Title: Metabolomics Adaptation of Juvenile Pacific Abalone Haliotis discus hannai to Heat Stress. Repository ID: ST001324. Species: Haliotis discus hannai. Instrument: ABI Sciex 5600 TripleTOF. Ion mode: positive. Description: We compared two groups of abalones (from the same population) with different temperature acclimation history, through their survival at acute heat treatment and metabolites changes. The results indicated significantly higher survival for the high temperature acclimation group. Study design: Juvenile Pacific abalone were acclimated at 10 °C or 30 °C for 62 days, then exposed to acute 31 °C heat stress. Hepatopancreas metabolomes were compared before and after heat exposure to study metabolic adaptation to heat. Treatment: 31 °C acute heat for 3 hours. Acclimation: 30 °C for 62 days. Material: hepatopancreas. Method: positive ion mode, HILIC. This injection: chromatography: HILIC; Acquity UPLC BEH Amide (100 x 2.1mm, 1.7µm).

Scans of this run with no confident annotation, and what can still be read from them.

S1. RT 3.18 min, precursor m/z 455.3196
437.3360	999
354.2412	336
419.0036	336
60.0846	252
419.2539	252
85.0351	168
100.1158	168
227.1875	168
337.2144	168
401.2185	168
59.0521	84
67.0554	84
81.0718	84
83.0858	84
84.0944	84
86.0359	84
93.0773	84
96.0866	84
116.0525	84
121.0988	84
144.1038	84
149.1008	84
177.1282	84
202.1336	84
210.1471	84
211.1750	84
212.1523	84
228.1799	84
Low-mass fragments fit 83.0858 C6H11+, 81.0718 C6H9+, 67.0554 C5H7+. No formula scored well. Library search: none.

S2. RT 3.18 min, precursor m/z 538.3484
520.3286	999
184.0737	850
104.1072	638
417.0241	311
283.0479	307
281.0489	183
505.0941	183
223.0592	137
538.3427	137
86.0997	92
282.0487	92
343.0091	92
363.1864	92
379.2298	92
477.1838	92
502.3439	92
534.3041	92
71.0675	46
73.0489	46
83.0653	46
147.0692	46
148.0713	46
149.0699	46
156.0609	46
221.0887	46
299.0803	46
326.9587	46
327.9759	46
Best ion formula, uncertain: C26H53NO8P+.

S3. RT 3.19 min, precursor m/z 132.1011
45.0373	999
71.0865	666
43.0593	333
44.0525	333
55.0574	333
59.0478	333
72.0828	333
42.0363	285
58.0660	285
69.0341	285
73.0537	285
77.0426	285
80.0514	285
Best ion formula, uncertain: C6H14NO2+. Much of the strong signal is not assigned to this ion.

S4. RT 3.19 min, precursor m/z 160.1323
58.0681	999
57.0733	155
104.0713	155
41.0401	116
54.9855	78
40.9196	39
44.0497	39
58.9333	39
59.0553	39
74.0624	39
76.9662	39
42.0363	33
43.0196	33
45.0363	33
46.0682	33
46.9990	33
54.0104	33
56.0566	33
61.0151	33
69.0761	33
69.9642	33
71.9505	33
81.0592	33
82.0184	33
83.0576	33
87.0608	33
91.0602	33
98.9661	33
Ion formula C8H18NO2+; adduct and structure open. Much of the strong signal is not assigned to this ion.

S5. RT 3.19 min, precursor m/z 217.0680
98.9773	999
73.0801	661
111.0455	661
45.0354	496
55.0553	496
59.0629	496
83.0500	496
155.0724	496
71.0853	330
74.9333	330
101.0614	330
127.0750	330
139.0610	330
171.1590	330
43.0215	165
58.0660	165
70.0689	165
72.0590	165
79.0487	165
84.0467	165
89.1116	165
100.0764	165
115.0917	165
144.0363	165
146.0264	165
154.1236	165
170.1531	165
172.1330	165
Low-mass fragments fit 55.0553 C4H7+, 45.0354 C2H5O+. No formula scored well. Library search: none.

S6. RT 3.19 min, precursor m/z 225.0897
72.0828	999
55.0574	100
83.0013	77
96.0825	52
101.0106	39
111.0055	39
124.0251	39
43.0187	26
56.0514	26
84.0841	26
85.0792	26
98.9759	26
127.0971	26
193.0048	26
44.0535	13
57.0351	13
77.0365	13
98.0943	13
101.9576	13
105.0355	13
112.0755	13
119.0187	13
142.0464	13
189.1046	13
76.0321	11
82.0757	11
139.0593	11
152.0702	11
Low-mass fragments fit 96.0825 C6H10N+, 72.0828 C4H10N+. Ranked ion formulas (unconfirmed): C7H17N2O4S+ (57% of fragment height). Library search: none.

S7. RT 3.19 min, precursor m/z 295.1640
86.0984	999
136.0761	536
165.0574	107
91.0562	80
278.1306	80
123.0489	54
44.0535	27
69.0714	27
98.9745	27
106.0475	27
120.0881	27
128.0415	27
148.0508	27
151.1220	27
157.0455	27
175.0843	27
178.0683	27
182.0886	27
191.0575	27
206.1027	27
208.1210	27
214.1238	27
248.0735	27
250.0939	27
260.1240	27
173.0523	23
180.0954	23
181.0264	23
Tentatively Ile-Tyr, CCC(C)C(N)C(=O)NC(Cc1ccc(O)cc1)C(=O)O or a related isomer (C15H22N2O4, [M+H]+). Confidence 0.58.
Peaks:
- m/z 165.0574 C9H9O3+ (loss of C6H14N2O)
- m/z 136.0761 C8H10NO+ (loss of C7H13NO3)
- m/z 91.0562 C7H7+
- m/z 86.0984 C5H12N+
Chance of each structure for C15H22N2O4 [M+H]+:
- H-Leu-Tyr-OH, CC(C)CC(N)C(=O)NC(Cc1ccc(O)cc1)C(=O)O, p=0.30
- Ile-Tyr, CCC(C)C(N)C(=O)NC(Cc1ccc(O)cc1)C(=O)O, p=0.08
- none of these, p=0.62

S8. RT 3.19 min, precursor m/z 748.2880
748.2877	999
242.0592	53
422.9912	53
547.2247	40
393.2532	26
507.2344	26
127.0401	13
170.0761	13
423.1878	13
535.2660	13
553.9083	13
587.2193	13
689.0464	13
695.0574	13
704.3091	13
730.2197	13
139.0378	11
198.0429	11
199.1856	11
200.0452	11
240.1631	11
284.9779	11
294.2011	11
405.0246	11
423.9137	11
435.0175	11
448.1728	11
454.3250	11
Mass differences fit CO2 to 704.3091. No formula scored well. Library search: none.

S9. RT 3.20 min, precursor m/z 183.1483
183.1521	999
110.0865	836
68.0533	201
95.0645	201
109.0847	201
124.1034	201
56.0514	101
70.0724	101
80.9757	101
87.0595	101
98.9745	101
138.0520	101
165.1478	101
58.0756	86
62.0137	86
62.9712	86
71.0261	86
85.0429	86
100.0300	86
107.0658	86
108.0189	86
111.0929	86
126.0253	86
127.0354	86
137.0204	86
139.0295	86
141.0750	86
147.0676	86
Low-mass fragments fit 111.0929 C6H11N2+. No formula scored well. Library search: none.

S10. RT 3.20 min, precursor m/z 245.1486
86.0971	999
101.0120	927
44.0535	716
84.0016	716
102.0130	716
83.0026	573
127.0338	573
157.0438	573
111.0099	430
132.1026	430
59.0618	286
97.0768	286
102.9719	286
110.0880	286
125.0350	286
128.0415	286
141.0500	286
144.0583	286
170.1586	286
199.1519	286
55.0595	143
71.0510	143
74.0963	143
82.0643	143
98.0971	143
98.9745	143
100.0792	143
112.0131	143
Best ion formula, uncertain: C11H21N2O4+. The call may need more than this one scan. Much of the strong signal is not assigned to this ion.

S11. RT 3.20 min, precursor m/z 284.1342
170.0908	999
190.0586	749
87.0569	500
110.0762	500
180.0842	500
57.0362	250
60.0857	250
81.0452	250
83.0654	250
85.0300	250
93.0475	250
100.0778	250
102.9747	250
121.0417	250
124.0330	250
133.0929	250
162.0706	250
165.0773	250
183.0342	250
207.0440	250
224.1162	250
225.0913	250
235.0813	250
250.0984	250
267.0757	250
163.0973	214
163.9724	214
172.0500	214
Mass differences fit C2H4O2 to 224.1162. Low-mass fragments fit 100.0778 C5H10NO+, 87.0569 C3H7N2O+, 85.0300 C4H5O2+. No formula scored well. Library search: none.

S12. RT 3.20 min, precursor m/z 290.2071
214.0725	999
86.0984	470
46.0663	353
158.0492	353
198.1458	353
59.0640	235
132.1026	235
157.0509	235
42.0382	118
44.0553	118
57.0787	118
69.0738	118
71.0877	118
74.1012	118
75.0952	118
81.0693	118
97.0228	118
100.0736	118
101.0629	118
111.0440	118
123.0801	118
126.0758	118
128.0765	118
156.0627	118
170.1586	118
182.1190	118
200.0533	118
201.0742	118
Low-mass fragments fit 86.0984 C5H12N+, 46.0663 C2H8N+. Possible markers: 86.0984 (leucine or isoleucine immonium). No formula scored well. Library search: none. The spectrum may be mixed.

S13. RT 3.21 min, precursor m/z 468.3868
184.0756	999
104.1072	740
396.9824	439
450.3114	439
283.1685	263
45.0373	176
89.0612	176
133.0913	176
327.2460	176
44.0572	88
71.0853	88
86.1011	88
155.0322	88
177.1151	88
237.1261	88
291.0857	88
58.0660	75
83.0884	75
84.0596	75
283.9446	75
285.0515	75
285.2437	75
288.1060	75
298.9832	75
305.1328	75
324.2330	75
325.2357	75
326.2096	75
Low-mass fragments fit 104.1072 C5H14NO+, 89.0612 C4H9O2+, 71.0853 C5H11+, 58.0660 C3H8N+. Possible markers: 104.1072 (choline), 89.0612 (polyethylene glycol unit). No formula scored well. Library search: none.

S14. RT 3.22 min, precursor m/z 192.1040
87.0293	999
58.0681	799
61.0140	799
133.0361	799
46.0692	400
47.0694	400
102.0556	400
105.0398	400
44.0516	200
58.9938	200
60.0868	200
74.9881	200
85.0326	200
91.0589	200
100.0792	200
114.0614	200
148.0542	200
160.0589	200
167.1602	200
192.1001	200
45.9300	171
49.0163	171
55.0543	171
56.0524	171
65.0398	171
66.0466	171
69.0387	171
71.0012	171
Low-mass fragments fit 102.0556 C4H8NO2+, 65.0398 C5H5+, 55.0543 C4H7+. No formula scored well. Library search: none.

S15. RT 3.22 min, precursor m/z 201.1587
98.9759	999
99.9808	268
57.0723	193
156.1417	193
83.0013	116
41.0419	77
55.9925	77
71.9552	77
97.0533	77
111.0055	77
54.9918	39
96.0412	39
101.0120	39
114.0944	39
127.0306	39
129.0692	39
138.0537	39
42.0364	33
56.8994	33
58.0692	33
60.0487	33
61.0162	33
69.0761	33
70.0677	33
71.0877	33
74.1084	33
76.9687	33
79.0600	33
Best ion formula, uncertain: C10H21N2O2+. Another ion of the same compound would help confirm this. Much of the strong signal is not assigned to this ion.

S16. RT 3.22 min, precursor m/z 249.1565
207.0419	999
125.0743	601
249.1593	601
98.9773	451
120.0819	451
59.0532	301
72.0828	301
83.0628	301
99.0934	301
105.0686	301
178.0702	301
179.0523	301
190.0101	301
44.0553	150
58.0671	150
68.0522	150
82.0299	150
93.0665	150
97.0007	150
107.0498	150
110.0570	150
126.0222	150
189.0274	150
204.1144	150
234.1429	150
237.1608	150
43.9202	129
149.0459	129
Low-mass fragments fit 99.0934 C5H11N2+, 82.0299 C4H4NO+, 72.0828 C4H10N+, 58.0671 C3H8N+. No formula scored well. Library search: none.

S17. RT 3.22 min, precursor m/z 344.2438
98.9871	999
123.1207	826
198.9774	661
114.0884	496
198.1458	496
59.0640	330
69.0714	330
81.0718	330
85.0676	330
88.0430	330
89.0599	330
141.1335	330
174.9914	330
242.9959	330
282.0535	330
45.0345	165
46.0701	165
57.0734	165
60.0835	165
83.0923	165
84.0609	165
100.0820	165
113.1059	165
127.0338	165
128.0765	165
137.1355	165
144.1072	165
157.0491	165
Low-mass fragments fit 89.0599 C4H9O2+, 81.0718 C6H9+, 69.0714 C5H9+, 45.0345 C2H5O+. Possible markers: 89.0599 (polyethylene glycol unit). No formula scored well. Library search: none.

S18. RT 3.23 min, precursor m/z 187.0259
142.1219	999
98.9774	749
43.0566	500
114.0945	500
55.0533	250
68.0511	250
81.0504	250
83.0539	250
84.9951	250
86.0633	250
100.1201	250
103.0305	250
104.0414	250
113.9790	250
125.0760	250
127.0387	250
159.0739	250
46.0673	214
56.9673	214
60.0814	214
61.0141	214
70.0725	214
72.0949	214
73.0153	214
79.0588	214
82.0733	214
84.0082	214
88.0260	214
Low-mass fragments fit 84.0082 C3H2NO2+, 55.0533 C4H7+. No formula scored well. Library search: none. The spectrum may be mixed.

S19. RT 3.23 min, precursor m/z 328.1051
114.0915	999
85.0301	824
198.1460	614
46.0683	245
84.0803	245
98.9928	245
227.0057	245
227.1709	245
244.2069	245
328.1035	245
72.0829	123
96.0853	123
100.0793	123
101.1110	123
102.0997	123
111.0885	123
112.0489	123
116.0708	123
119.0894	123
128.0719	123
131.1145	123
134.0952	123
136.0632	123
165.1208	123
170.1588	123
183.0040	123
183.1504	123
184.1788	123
Low-mass fragments fit 116.0708 C5H10NO2+, 85.0301 C4H5O2+, 84.0803 C5H10N+, 72.0829 C4H10N+. Possible markers: 84.0803 (lysine or pipecolate immonium). No formula scored well. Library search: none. The spectrum may be mixed.
